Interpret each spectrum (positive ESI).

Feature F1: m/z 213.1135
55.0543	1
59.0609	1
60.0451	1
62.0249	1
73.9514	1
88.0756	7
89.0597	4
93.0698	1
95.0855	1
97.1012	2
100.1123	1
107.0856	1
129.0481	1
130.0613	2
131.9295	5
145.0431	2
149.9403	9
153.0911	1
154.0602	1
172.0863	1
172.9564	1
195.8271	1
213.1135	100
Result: Low-mass fragments fit 172.0863 C10H10N3+, 107.0856 C8H11+, 100.1123 C6H14N+, 97.1012 C7H13+, 95.0855 C7H11+, 93.0698 C7H9+, 89.0597 C4H9O2+, 60.0451 C2H6NO+, 59.0609 C2H7N2+, 55.0543 C4H7+. Retention 5.0 min.

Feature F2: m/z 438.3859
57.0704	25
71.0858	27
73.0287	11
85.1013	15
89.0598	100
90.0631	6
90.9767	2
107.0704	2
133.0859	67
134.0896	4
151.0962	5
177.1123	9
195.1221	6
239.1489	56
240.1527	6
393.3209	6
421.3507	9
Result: Low-mass fragments fit 89.0598 C4H9O2+, 85.1013 C6H13+, 73.0287 C3H5O2+, 71.0858 C5H11+, 57.0704 C4H9+. Retention 4.8 min.

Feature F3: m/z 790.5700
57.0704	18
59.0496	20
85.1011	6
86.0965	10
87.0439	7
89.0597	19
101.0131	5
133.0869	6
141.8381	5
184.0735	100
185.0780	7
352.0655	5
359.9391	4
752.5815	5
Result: Tentative composition C44H82NNaO7P+. Another ion of the same compound would help confirm this. Retention 4.8 min.
Fragment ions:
  57.0704 C4H9+
  59.0496 C3H7O+
  85.1011 C6H13+
  86.0965 C5H12N+
  87.0439 C4H7O2+

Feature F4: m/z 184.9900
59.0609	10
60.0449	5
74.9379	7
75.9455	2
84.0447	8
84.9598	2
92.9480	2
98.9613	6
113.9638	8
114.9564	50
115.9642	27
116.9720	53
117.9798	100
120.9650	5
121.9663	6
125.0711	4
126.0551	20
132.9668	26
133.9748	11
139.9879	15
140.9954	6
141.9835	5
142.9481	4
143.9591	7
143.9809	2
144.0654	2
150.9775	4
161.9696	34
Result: Likely inorganic or metal-containing ion. Retention 4.9 min.

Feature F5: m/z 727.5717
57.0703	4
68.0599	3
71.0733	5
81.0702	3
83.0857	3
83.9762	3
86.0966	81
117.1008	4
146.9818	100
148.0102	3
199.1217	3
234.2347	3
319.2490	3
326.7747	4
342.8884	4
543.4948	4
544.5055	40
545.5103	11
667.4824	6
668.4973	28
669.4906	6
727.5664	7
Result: Likely formula C39H81N2O6P ([M+Na]+, ion C39H81N2NaO6P+). Retention 4.9 min.
Fragment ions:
  86.0966 C5H12N+
  146.9818 C2H5NaO4P+
  668.4973 C36H72NNaO6P+ (C3H9N lost)
  669.4906 C35H71N2NaO6P+ (C4H10 lost)
  727.5664 C39H81N2NaO6P+ precursor

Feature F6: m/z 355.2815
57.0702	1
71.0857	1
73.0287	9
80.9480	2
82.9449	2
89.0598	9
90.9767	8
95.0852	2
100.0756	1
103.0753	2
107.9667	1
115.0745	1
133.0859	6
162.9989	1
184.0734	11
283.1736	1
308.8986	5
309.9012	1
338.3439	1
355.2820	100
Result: Low-mass fragments fit 95.0852 C7H11+, 89.0598 C4H9O2+, 73.0287 C3H5O2+, 71.0857 C5H11+, 57.0702 C4H9+. Retention 4.8 min.

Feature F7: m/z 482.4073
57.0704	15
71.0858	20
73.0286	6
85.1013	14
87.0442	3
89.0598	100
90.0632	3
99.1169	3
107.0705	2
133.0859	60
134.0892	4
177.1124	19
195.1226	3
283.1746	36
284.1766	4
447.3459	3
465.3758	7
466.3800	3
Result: Likely formula C25H52O7 ([M+NH4]+, ion C25H56NO7+). Likely class: Organooxygen compounds. Retention 4.8 min.
Chance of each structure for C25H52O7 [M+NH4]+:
  CCCCCCCCCCCCCOCCOCCOCCOCCOCCOCCO: 28%
  CCCCCCCCCCCC(C)OCCOCCOCCOCCOCCOCCO (in silico): 6%
  something else: 66%
Fragment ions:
  57.0704 C4H9+
  71.0858 C5H11+
  73.0286 C3H5O2+
  85.1013 C6H13+
  283.1746 C12H27O7+
  465.3758 C25H53O7+ (NH3 lost)

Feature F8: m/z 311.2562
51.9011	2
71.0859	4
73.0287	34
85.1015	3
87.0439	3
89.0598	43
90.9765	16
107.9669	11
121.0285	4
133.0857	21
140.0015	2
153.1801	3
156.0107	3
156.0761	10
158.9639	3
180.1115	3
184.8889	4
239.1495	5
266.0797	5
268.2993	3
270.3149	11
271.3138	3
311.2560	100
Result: Tentative composition C19H35O3+. This scan alone may not settle the call. Retention 4.8 min.
Fragment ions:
  71.0859 C5H11+
  73.0287 C3H5O2+
  85.1015 C6H13+
  87.0439 C4H7O2+
  311.2560 C19H35O3+ precursor

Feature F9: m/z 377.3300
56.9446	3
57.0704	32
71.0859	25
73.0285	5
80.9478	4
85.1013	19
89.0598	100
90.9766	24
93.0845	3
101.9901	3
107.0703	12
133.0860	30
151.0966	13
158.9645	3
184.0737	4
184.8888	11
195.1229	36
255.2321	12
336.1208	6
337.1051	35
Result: Low-mass fragments fit 107.0703 C4H11O3+, 89.0598 C4H9O2+, 85.1013 C6H13+, 71.0859 C5H11+, 57.0704 C4H9+. Retention 4.9 min.

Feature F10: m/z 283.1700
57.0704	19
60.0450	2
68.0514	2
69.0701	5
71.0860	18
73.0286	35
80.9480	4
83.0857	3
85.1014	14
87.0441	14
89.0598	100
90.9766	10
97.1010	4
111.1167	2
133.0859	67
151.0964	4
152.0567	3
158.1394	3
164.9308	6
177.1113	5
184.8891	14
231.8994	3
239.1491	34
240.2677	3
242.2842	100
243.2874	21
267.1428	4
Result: Low-mass fragments fit 89.0598 C4H9O2+, 87.0441 C4H7O2+, 85.1014 C6H13+, 73.0286 C3H5O2+, 71.0860 C5H11+, 69.0701 C5H9+, 57.0704 C4H9+. Retention 5.0 min.

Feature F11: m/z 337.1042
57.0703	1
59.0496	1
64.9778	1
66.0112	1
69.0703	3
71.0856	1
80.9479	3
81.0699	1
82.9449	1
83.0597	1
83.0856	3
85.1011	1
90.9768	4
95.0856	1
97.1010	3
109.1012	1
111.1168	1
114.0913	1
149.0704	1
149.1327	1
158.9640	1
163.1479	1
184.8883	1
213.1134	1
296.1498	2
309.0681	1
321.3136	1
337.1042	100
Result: Tentative composition C18H18NaO5+. This scan alone may not settle the call. Retention 5.0 min.

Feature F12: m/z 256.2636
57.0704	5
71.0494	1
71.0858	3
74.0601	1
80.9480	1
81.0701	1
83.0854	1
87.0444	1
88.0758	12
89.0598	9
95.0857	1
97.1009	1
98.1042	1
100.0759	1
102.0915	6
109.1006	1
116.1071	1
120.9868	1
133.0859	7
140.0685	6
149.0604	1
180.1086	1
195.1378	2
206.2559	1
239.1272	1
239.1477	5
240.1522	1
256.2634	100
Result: [M+H]+ of C16H33NO; probably Palmitamide, CCCCCCCCCCCCCCCC(N)=O or a near isomer. Retention 4.9 min.

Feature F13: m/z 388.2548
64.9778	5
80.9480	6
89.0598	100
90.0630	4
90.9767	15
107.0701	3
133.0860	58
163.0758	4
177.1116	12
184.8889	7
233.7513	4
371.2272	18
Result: [M+NH4]+ of C16H34O9, probably Octaethylene glycol, OCCOCCOCCOCCOCCOCCOCCOCCO. Likely class: Organooxygen compounds. Retention 4.8 min.
Chance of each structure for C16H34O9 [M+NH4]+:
  Octaethylene glycol, OCCOCCOCCOCCOCCOCCOCCOCCO: 88%
  something else: 12%
Fragment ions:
  89.0598 C4H9O2+ (*CCOCCO)
  133.0860 C6H13O3+ (*CCOCCOCCO)
  177.1116 C8H17O4+ (*CCOCCOCCOCCO)
  371.2272 C16H35O9+ (NH3 lost)

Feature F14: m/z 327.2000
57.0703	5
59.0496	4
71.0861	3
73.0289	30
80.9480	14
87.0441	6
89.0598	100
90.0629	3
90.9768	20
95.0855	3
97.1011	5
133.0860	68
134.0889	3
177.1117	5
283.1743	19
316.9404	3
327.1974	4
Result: [M+H]+ of C14H30O8; best candidate, uncertain: heptaethylene glycol, OCCOCCOCCOCCOCCOCCOCCO. Likely class: Organooxygen compounds. Retention 5.0 min.
Chance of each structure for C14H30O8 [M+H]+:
  heptaethylene glycol, OCCOCCOCCOCCOCCOCCOCCO: 57%
  something else: 43%
Fragment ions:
  57.0703 C4H9+
  73.0289 C3H5O2+
  87.0441 C4H7O2+
  89.0598 C4H9O2+
  97.1011 C7H13+
  133.0860 C6H13O3+
  177.1117 C8H17O4+
  283.1743 C12H27O7+ (C2H4O lost)

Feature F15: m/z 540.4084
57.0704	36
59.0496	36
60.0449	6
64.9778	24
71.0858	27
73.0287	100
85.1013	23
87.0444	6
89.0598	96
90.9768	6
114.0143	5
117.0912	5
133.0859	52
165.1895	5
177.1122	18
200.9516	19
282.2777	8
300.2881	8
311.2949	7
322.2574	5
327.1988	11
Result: Tentative composition C27H58NO9+. Retention 5.0 min.
Fragment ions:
  57.0704 C4H9+
  59.0496 C3H7O+
  71.0858 C5H11+
  73.0287 C3H5O2+
  85.1013 C6H13+
  87.0444 C4H7O2+
  89.0598 C4H9O2+
  117.0912 C6H13O2+
  133.0859 C6H13O3+
  177.1122 C8H17O4+
  282.2777 C18H36NO+
  300.2881 C18H38NO2+
  322.2574 C16H36NO5+

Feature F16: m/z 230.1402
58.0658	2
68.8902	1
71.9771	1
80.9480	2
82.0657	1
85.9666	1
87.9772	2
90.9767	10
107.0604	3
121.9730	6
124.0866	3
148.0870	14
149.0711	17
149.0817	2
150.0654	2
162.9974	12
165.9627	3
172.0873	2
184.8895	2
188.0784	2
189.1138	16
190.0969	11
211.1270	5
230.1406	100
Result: Tentative composition C12H16N5+. Retention 4.9 min.

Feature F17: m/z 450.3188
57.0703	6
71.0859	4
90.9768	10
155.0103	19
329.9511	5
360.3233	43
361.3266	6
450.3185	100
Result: Tentative composition C24H45NNaO5+. Retention 4.8 min.
Fragment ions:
  57.0703 C4H9+
  71.0859 C5H11+
  360.3233 C22H43NNaO+ (C2H2O4 lost)
  450.3185 C24H45NNaO5+ precursor

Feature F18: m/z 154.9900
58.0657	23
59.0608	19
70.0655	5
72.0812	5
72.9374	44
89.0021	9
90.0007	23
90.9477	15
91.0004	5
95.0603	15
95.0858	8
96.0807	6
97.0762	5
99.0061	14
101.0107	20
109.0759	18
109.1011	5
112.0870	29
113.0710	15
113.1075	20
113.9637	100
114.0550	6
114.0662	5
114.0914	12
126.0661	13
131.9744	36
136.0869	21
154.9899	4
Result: Probably not a sample metabolite as such: iron adduct ion, FeC4H7N2O+. Retention 4.9 min.

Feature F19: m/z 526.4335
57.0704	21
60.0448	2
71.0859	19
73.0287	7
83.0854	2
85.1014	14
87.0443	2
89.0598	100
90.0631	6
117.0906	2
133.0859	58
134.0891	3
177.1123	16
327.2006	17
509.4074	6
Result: Tentatively CCCCCCCCCCCCCOCCOCCOCCOCCOCCOCCOCCO or a related isomer (C27H56O8, [M+NH4]+). Likely class: Organooxygen compounds. Retention 4.8 min.
Chance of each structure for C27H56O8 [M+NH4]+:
  CCCCCCCCCCCCCOCCOCCOCCOCCOCCOCCOCCO: 70%
  CC(C)CCCCCCCCCCOCCOCCOCCOCCOCCOCCOCCO: 4%
  something else: 26%
Fragment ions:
  57.0704 C4H9+
  71.0859 C5H11+
  73.0287 C3H5O2+
  85.1014 C6H13+
  327.2006 C14H31O8+
  509.4074 C27H57O8+ (NH3 lost)

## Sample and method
Sample origin: Homo sapiens
Instrument: Q Exactive
This injection: run type: standard; extract: ethanol-water (9:1); method: C18 reverse phase, positive ESI, Q Exactive
MassIVE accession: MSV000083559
